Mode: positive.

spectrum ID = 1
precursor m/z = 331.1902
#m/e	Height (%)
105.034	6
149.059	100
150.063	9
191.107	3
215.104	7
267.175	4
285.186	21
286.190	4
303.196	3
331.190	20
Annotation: Ion C20H27O4+, likely [M+H]+ of C20H26O4; structure open. This scan alone may not settle the call. Confidence 0.78. Retention 5.4 min.
Peaks:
- 105.034 C7H5O+
- 149.059 C9H9O2+
- 331.190 C20H27O4+ (precursor)

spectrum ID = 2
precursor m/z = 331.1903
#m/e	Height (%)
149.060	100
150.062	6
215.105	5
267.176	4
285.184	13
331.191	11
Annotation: [M+H]+ of C20H26O4; best candidate, uncertain: Carnosol, CC(C)c1cc2c(c(O)c1O)C13CCCC(C)(C)C1CC2OC3=O. Confidence 0.59. Retention 5.4 min.
Chance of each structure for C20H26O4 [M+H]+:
- Carnosol, CC(C)c1cc2c(c(O)c1O)C13CCCC(C)(C)C1CC2OC3=O, p=0.59
- CC(C)c1cc(O)c2c(c1O)C1CC3C(C)(C)CCCC23C(=O)O1, p=0.13
- CC(C)C1=CC(=O)C2=C(CCC3C(C)(C(=O)O)CCCC23C)C1=O, p=0.06
- CC(C)c1c(O)cc2c(c1O)C1CC3C(C)(C)CCCC23C(=O)O1, p=0.05
- not listed, p=0.17
Peaks:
- 149.060 C9H9O2+
- 215.105 C14H15O2+
- 285.184 C19H25O2+
- 331.191 C20H27O4+ (precursor)

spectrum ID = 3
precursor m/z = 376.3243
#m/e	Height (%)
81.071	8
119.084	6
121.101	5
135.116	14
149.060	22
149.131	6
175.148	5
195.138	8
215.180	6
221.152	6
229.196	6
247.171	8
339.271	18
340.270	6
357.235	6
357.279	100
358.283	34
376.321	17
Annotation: By mass alone: 121.101 C9H13+. Retention 5.4 min.

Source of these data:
Source: Homo sapiens
MS platform: maXis
Study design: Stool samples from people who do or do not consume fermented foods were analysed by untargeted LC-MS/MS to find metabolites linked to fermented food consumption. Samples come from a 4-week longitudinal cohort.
Sample metadata: material: feces
Project: Danone fermentation study
Tags: fecal, fermentation, fermented foods
